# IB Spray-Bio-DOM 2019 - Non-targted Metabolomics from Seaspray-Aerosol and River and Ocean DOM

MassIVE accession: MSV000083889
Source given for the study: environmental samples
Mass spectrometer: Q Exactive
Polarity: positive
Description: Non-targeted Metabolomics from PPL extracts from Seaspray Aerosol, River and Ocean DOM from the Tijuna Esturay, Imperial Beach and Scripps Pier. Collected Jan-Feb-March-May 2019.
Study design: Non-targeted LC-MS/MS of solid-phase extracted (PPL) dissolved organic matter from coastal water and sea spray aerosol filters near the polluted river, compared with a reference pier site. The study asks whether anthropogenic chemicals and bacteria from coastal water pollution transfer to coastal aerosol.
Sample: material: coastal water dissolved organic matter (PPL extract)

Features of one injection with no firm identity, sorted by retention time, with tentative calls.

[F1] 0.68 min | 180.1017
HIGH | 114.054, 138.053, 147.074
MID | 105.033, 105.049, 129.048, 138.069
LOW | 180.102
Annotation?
Tentative composition C10H14NO2+. A better scan would help confirm this. Some main peaks are unassigned, so the spectrum may be mixed.

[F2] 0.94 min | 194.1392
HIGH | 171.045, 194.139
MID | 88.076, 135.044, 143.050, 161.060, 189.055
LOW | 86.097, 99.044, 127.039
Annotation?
Tentative composition C8H20NO4+. This ion alone may not settle the call. Some main peaks are unassigned, so the spectrum may be mixed.

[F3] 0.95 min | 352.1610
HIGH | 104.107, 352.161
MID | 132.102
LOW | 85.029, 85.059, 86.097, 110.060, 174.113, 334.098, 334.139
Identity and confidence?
Candidate ion formulas, none certain: C14H26NO9+, score 0.71. Low-mass fragments fit 174.113 C8H16NO3+, 132.102 C6H14NO2+, 104.107 C5H14NO+. Commonly read as 104.107 (choline), though other structures fit.

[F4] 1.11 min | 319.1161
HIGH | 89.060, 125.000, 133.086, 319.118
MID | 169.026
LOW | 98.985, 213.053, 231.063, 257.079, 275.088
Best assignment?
Candidate ion formulas, none certain: C10H24O9P+, score 0.16. Low-mass fragments fit 89.060 C4H9O2+. Commonly read as 89.060 (polyethylene glycol unit), though other structures fit.

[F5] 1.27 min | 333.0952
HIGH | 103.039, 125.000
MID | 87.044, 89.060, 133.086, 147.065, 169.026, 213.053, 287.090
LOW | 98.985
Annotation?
Candidate ion formulas, none certain: C15H18NaO7+, score 0.42; C10H22O10P+, score 0.26. Neutral losses: CH2O2 to 287.090. Low-mass fragments fit 147.065 C6H11O4+, 103.039 C4H7O3+, 89.060 C4H9O2+, 87.044 C4H7O2+. Commonly read as 89.060 (polyethylene glycol unit), though other structures fit.

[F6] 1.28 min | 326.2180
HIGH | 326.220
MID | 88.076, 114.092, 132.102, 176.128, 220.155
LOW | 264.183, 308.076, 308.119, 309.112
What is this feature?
Candidate ion formulas, none certain: C14H32NO7+, score 0.88. Assuming C14H32NO7+: peaks explained: 220.155 C10H22NO4+, 176.128 C8H18NO3+, 132.102 C6H14NO2+, 114.092 C6H12NO+, 88.076 C4H10NO+.

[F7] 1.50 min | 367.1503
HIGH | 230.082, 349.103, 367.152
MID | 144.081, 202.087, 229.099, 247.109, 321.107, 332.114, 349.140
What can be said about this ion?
Composition C17H23N2O7+; not identified further.
Peak formulas, by exact mass: 144.081 C10H10N+; 202.087 C12H12NO2+ loss of C5H11NO5; 230.082 C13H12NO3+ loss of C4H11NO4; 332.114 C17H18NO6+ loss of H2O + NH3; 349.140 C17H21N2O6+ loss of H2O; 367.152 C17H23N2O7+ (precursor)

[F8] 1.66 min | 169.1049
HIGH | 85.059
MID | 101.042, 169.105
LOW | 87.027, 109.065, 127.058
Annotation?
Composition C10H17S+; not identified further. A better scan would help confirm this. Some main peaks are unassigned, so the spectrum may be mixed.

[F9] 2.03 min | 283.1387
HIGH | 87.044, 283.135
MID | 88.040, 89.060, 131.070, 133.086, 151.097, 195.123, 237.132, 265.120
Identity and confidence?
Likely formula C11H22O8 ([M+H]+, ion C11H23O8+).
Peak formulas, by exact mass: 87.044 C4H7O2+ loss of C7H16O6; 89.060 C4H9O2+ loss of C7H14O6; 131.070 C6H11O3+ loss of C5H12O5; 151.097 C6H15O4+ loss of C5H8O4; 195.123 C8H19O5+ loss of C3H4O3

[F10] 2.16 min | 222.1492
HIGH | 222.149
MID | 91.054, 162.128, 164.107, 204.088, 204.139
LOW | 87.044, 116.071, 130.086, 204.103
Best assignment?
Composition C13H20NO2+; not identified further. A better scan would help confirm this.
Peak formulas, by exact mass: 87.044 C4H7O2+ loss of C9H13N; 91.054 C7H7+ loss of C6H13NO2; 116.071 C5H10NO2+ loss of C8H10; 130.086 C6H12NO2+ loss of C7H8; 162.128 C11H16N+ loss of C2H4O2; 164.107 C10H14NO+ loss of C3H6O; 204.139 C13H18NO+ loss of H2O; 222.149 C13H20NO2+ (precursor)

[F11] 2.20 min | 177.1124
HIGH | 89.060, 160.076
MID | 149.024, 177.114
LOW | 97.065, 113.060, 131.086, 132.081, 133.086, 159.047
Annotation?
Composition C8H17O4+; not identified further.

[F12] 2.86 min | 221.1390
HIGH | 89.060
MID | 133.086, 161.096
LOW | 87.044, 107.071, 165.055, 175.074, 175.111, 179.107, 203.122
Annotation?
Likely formula C10H20O5 ([M+H]+, ion C10H21O5+). Likely class: Organooxygen compounds.
Ranked candidates: 15-Crown-5, C1COCCOCCOCCOCCO1 as [M+H]+ 36%; pentaethylene glycol, OCCOCCOCCOCCOCCO as [M+H-H2O]+ 20%; 1,2,5,8,11-pentaoxacyclopentadecane, C1CCOOCCOCCOCCOC1 as [M+H]+ 5%; none of these 39%
Peak formulas, by exact mass: 89.060 C4H9O2+ loss of C6H12O3

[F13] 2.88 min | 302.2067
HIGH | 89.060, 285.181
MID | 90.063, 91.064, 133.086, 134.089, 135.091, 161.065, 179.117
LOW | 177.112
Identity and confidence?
Neutral losses: NH3 to 285.181. Low-mass fragments fit 89.060 C4H9O2+. Commonly read as 89.060 (polyethylene glycol unit), though other structures fit.

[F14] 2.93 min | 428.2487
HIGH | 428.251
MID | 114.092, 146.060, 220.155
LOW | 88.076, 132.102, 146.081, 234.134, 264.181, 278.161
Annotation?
Candidate ion formulas, none certain: C18H38NO10+, score 0.63. Assuming C18H38NO10+: main product ions: 278.161 C12H24NO6+, 264.181 C12H26NO5+, 234.134 C10H20NO5+, 220.155 C10H22NO4+.

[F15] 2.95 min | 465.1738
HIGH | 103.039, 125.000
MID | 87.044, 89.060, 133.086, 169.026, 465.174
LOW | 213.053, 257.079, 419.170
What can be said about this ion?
Tentative composition C21H30NaO10+.
Peak formulas, by exact mass: 87.044 C4H7O2+; 89.060 C4H9O2+; 103.039 C4H7O3+; 169.026 C9H6NaO2+; 213.053 C11H10NaO3+; 257.079 C13H14NaO4+; 465.174 C21H30NaO10+ (precursor)

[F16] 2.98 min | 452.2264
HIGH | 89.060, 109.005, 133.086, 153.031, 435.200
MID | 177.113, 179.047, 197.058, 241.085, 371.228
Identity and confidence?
Likely formula C18H39NO9 ([M+K]+, ion C18H39KNO9+). This ion alone may not settle the call.
Peak formulas, by exact mass: 89.060 C4H9O2+; 109.005 C4H6KO+; 153.031 C6H10KO2+; 179.047 C8H12KO2+; 197.058 C8H14KO3+; 241.085 C10H18KO4+; 371.228 C16H35O9+ loss of C2H4KN; 435.200 C18H36KO9+ loss of NH3

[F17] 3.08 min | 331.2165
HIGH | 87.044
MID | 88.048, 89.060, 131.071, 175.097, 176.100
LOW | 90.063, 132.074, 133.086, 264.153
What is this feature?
Likely formula C13H28O8 ([M+NH4]+, ion C13H32NO8+). What was isolated is the M+1 isotope of that ion.

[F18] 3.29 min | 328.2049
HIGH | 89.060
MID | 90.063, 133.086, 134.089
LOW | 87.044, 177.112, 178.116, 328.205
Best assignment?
Best structure, with high confidence: heptaethylene glycol, OCCOCCOCCOCCOCCOCCOCCO (C14H30O8, [M+H]+). Likely class: Organooxygen compounds. What was isolated is the M+1 isotope of that ion.

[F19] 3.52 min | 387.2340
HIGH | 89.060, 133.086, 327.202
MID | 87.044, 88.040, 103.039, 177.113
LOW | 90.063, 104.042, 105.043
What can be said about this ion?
Likely formula C15H31NO9 ([M+NH4]+, ion C15H35N2O9+).
Ranked candidates for C15H31NO9 [M+NH4]+: NC(=O)OCCOCCOCCOCCOCCOCCOCCO (in silico) 20%; none of these 80%
Peak formulas, by exact mass: 87.044 C4H7O2+; 88.040 C3H6NO2+; 89.060 C4H9O2+; 103.039 C4H7O3+; 327.202 C14H31O8+ loss of CH4N2O

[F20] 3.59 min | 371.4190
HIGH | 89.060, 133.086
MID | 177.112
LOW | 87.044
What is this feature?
Low-mass fragments fit 89.060 C4H9O2+. Commonly read as 89.060 (polyethylene glycol unit), though other structures fit.

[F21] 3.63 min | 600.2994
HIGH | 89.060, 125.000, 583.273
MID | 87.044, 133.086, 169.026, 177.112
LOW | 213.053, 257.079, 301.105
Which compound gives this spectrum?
Likely formula C22H47O15P ([M+NH4]+, ion C22H51NO15P+). Likely class: Organic phosphoric acids and derivatives.
Ranked candidates for C22H47O15P [M+NH4]+: O=P(O)(O)OCCOCCOCCOCCOCCOCCOCCOCCOCCOCCOCCO (in silico) 20%; none of these 80%
Peak formulas, by exact mass: 87.044 C4H7O2+; 89.060 C4H9O2+; 125.000 C2H6O4P+; 169.026 C4H10O5P+; 213.053 C6H14O6P+; 257.079 C8H18O7P+; 301.105 C10H22O8P+; 583.273 C22H48O15P+ loss of NH3

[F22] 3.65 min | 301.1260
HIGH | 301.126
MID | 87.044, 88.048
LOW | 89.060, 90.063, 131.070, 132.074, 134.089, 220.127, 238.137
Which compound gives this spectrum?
[M+Na]+ of C12H22O7; best candidate, uncertain: 1,4,7,10,13,16-hexaoxacyclooctadecan-2-one, O=C1COCCOCCOCCOCCOCCO1. This ion alone may not settle the call.
Peak formulas, by exact mass: 87.044 C4H7O2+; 89.060 C4H9O2+; 131.070 C6H11O3+ loss of C6H11NaO4; 301.126 C12H22NaO7+ (precursor)

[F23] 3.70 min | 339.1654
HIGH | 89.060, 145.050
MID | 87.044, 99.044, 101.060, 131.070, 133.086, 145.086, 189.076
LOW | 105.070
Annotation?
[M+H]+ of C14H26O9; best candidate, uncertain: O=C(O)CCC(=O)OCCOCCOCCOCCOCCO.
Ranked candidates for C14H26O9 [M+H]+: O=C(O)CCC(=O)OCCOCCOCCOCCOCCO 64%; O=C(O)CCOCCOCCOCCOCCOCCC(=O)O 5%; none of these 31%
Peak formulas, by exact mass: 87.044 C4H7O2+; 89.060 C4H9O2+; 99.044 C5H7O2+; 101.060 C5H9O2+; 105.070 C8H9+; 131.070 C6H11O3+; 145.050 C6H9O4+ loss of C8H18O5; 145.086 C7H13O3+ loss of C7H14O6; 189.076 C8H13O5+ loss of C6H14O4

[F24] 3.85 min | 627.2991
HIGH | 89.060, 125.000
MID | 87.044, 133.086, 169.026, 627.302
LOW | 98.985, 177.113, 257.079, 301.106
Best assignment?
Likely formula C24H51O16P ([M+H]+, ion C24H52O16P+). Likely class: Organic phosphoric acids and derivatives.
Ranked candidates for C24H51O16P [M+H]+: O=P(O)(OCCOCCOCCOCCOCCOCCO)OCCOCCOCCOCCOCCOCCO (in silico) 7%; O=P(O)(O)OCCOCCOCCOCCOCCOCCOCCOCCOCCOCCOCCOCCO (in silico) 7%; none of these 86%
Peak formulas, by exact mass: 87.044 C4H7O2+; 89.060 C4H9O2+; 98.985 H4O4P+; 125.000 C2H6O4P+; 169.026 C4H10O5P+; 257.079 C8H18O7P+; 301.106 C10H22O8P+; 627.302 C24H52O16P+ (precursor)

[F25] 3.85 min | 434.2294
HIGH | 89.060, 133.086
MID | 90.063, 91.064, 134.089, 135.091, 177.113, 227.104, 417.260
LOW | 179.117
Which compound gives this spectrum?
Low-mass fragments fit 89.060 C4H9O2+. Commonly read as 89.060 (polyethylene glycol unit), though other structures fit.

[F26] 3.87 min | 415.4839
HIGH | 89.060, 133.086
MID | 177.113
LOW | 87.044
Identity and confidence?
Low-mass fragments fit 89.060 C4H9O2+, 87.044 C4H7O2+. Commonly read as 89.060 (polyethylene glycol unit), though other structures fit.

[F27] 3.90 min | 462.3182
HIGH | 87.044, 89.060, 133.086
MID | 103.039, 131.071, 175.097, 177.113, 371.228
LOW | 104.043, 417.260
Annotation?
Candidate ion formulas, none certain: C22H44N3O7+, score 0.47. Low-mass fragments fit 131.071 C6H11O3+, 103.039 C4H7O3+, 89.060 C4H9O2+, 87.044 C4H7O2+. Commonly read as 89.060 (polyethylene glycol unit), though other structures fit.

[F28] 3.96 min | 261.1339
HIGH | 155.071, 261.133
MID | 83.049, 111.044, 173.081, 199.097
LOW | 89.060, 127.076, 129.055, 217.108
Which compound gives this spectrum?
Reads as magnesium adduct ion (MgC12H19N3O2+).

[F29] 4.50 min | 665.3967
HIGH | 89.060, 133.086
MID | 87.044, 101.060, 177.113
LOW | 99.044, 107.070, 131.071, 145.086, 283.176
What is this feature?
Tentative composition C29H61O16+.
Ranked candidates for C29H60O16 [M+H]+: OCCOCCOCCOCCOCCOCCOCCOCC(O)COCCOCCOCCOCCOCCOCCO (in silico) 5%; OCCOCCOCCOCCOCCOCCOCCOCCOCCOCCOCCOCCOCCOCC(O)CO (in silico) 3%; OCCOCCOCCOCCOCCOCCOCCOCOCCOCCOCCOCCOCCOCCOCCO (in silico) 3%; none of these 89%
Peak formulas, by exact mass: 87.044 C4H7O2+; 89.060 C4H9O2+; 101.060 C5H9O2+; 131.071 C6H11O3+; 145.086 C7H13O3+

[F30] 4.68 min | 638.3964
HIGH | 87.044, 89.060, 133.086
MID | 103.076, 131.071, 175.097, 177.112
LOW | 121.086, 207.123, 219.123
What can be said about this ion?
Likely formula C27H56O15 ([M+NH4]+, ion C27H60NO15+).
Peak formulas, by exact mass: 87.044 C4H7O2+; 89.060 C4H9O2+; 103.076 C5H11O2+; 121.086 C5H13O3+; 131.071 C6H11O3+; 175.097 C8H15O4+; 207.123 C9H19O5+; 219.123 C10H19O5+

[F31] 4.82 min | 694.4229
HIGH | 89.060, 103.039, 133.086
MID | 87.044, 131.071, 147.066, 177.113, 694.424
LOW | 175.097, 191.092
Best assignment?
Likely formula C30H60O16 ([M+NH4]+, ion C30H64NO16+).
Peak formulas, by exact mass: 87.044 C4H7O2+; 89.060 C4H9O2+; 103.039 C4H7O3+; 131.071 C6H11O3+; 147.066 C6H11O4+; 175.097 C8H15O4+; 191.092 C8H15O5+; 694.424 C30H64NO16+ (precursor)

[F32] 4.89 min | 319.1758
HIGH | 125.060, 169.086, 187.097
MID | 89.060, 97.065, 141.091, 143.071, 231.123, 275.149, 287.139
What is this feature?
Likely formula C15H26O7 ([M+H]+, ion C15H27O7+).
Ranked candidates for C15H26O7 [M+H]+: 1,4,7,10,13-pentaoxacycloicosane-14,20-dione, O=C1CCCCCC(=O)OCCOCCOCCOCCO1 39%; none of these 61%
Peak formulas, by exact mass: 89.060 C4H9O2+; 97.065 C6H9O+; 125.060 C7H9O2+ loss of C8H18O5; 141.091 C8H13O2+ loss of C7H14O5; 143.071 C7H11O3+ loss of C8H16O4; 169.086 C9H13O3+ loss of C6H14O4; 187.097 C9H15O4+ loss of C6H12O3; 231.123 C11H19O5+ loss of C4H8O2; 275.149 C13H23O6+ loss of C2H4O

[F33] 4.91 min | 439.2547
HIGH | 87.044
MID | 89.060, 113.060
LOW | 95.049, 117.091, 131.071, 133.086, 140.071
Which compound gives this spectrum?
Likely formula C20H38O10 ([M+H]+, ion C20H39O10+).
Ranked candidates for C20H38O10 [M+H]+: C=C(C)C(=O)OCCOCCOCCOCCOCCOCCOCCOCCO 8%; C=COCCOCCOCCOCCOCCOCCOCCOCCOC(C)=O 6%; CC(=O)OCCOCCOCCOCCOCCOCCOCC1COC(C)(C)O1 (in silico) 4%; none of these 82%
Peak formulas, by exact mass: 87.044 C4H7O2+; 89.060 C4H9O2+; 95.049 C6H7O+; 113.060 C6H9O2+; 131.071 C6H11O3+

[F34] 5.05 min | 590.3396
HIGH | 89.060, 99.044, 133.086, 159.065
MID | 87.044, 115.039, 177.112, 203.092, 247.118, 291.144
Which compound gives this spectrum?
Likely formula C25H48O14 ([M+NH4]+, ion C25H52NO14+). Likely class: Carboxylic acids and derivatives. A better scan would help confirm this.
Ranked candidates for C25H48O14 [M+NH4]+: COC(=O)CCOCCOCCOCCOCCOCCOCCOCCOCCOCCOCC(=O)OC 21%; CCOC(=O)COCCOCCOCCOCCOCCOCCOCCOCCOCCOCC(=O)OC (in silico) 7%; COC(=O)COCCOCCOCCOCCOCCOCCOCCOCCOCCOCCOC(C)=O 7%; COC(=O)CCOCCOCCOCCOCCOCCOCCOCCOCCOCCOCCC(=O)O 4%; none of these 61%
Peak formulas, by exact mass: 87.044 C4H7O2+; 89.060 C4H9O2+; 99.044 C5H7O2+; 115.039 C5H7O3+; 159.065 C7H11O4+; 203.092 C9H15O5+; 247.118 C11H19O6+; 291.144 C13H23O7+
